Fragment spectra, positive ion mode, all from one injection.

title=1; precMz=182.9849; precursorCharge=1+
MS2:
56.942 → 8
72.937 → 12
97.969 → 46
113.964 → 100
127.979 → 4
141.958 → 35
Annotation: Likely inorganic or metal-containing ion. (p = 0.80). RT 0.9 min.

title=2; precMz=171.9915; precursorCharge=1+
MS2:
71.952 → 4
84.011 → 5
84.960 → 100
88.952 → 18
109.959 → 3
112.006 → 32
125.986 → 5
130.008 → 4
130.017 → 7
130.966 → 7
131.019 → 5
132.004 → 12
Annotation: Likely inorganic or metal-containing ion. (p = 0.80). RT 1.0 min.

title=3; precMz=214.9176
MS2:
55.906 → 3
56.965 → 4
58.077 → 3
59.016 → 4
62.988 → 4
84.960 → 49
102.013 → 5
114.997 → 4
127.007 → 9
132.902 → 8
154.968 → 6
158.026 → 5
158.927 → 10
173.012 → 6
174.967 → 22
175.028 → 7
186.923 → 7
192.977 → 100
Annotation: Likely inorganic or metal-containing ion. (p = 0.80). RT 1.1 min.

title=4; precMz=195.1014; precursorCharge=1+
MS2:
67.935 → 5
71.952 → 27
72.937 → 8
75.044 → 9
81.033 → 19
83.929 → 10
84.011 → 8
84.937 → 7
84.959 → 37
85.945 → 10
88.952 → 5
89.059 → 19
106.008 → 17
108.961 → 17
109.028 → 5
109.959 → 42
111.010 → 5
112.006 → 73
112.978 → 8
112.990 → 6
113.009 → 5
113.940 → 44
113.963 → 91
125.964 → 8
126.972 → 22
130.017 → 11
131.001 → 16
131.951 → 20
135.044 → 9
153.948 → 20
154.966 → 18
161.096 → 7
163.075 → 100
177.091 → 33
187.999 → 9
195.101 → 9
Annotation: Likely formula C11H14O3 ([M+H]+, ion C11H15O3+). Some main peaks are unassigned, so the spectrum may be mixed. RT 1.1 min.

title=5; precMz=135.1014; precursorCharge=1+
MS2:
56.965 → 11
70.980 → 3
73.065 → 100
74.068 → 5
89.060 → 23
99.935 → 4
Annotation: Tentatively 2-(2-Ethoxyethoxy)ethanol, CCOCCOCCO (C6H14O3, [M+H]+). This scan alone may not settle the call. (p = 0.66). RT 0.9 min.
Ranked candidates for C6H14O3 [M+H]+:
2-(2-Ethoxyethoxy)ethanol, CCOCCOCCO: 66%
other: 34%

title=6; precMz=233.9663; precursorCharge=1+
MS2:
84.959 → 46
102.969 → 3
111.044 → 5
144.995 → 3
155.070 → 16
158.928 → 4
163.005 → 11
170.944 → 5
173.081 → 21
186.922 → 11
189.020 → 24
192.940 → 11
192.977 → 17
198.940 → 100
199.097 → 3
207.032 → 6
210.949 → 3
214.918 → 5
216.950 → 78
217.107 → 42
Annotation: Likely inorganic or metal-containing ion. (p = 0.80). RT 1.1 min.

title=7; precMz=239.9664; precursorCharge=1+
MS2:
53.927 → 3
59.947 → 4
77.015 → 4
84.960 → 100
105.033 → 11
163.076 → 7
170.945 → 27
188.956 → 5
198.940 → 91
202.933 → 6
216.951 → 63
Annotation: Likely inorganic or metal-containing ion. (p = 0.80). RT 1.0 min.

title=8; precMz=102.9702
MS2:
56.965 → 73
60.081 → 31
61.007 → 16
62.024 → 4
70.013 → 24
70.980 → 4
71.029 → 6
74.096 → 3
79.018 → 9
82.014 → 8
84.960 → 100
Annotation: Mass differences fit H2O to 84.960, CH2O2 to 56.965. RT 1.1 min.

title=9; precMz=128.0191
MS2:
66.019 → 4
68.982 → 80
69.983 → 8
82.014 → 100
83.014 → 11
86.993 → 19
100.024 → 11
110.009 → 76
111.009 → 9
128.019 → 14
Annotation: Reads as magnesium adduct ion (MgC3H6NO3+). (p = 0.56). RT 1.0 min.

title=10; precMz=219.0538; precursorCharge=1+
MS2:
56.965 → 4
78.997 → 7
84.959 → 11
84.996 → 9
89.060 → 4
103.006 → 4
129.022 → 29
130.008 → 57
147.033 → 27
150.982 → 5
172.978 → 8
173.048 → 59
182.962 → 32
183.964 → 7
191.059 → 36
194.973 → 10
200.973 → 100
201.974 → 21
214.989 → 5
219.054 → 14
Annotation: Reads as calcium adduct ion (CaC8H14NO2Na+). (p = 0.52). RT 1.1 min.

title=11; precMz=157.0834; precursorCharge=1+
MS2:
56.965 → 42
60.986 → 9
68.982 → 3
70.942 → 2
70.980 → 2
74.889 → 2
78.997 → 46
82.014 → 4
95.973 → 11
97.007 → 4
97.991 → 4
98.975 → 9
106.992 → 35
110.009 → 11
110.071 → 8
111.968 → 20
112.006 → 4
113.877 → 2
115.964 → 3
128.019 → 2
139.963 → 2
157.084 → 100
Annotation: Ion formula probably C6H14NaO3+. Another ion of the same compound would help confirm this. Some main peaks are unassigned, so the spectrum may be mixed. RT 1.0 min.

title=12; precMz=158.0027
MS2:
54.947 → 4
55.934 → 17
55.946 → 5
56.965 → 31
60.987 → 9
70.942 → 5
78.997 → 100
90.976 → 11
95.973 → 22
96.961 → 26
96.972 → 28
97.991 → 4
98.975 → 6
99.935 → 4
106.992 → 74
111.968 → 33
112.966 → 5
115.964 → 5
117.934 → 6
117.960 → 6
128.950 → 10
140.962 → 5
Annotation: Likely inorganic or metal-containing ion. (p = 0.80). RT 1.1 min.

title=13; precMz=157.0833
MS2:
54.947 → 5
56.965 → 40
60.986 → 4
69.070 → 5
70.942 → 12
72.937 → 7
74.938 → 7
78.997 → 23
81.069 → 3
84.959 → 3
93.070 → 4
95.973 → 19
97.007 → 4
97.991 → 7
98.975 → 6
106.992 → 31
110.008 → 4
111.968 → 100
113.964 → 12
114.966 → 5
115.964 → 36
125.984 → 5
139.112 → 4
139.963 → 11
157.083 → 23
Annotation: Ion formula probably C6H14NaO3+. The call may need more than this one scan. Some main peaks are unassigned, so the spectrum may be mixed. RT 0.9 min.

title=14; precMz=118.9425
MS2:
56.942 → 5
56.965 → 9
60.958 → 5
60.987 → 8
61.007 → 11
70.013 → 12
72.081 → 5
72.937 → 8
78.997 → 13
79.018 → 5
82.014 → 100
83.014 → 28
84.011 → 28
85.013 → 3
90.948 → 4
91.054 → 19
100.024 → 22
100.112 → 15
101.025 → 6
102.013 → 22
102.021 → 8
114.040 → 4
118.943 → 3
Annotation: Unknown. RT 1.1 min.

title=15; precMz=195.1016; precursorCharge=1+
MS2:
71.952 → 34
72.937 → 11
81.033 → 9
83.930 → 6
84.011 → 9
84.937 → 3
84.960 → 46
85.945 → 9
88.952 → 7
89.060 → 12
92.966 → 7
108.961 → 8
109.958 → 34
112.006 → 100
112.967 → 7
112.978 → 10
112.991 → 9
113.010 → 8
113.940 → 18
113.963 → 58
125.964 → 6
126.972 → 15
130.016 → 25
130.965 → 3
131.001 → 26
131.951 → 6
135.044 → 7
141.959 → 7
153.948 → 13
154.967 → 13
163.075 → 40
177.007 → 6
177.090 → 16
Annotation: Likely formula C11H14O3 ([M+H]+, ion C11H15O3+). Some main peaks are unassigned, so the spectrum may be mixed. RT 0.9 min.

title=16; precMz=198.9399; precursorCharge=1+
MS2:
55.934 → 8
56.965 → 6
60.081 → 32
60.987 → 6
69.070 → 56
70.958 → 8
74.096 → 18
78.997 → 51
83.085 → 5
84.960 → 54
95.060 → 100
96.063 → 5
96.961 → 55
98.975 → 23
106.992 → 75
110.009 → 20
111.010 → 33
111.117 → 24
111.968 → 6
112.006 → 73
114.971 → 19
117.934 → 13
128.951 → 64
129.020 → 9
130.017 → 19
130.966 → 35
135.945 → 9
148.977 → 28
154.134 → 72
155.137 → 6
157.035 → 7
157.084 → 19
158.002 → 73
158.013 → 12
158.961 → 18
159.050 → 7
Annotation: Unknown. RT 1.1 min.

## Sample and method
The study covers: Aspergillaceae sp., Meruliaceae sp.
Mass spectrometer: Q Exactive Plus
Method: reverse phase LC-MS/MS, Q Exactive Plus
Extract: ethanol swab extract
Material: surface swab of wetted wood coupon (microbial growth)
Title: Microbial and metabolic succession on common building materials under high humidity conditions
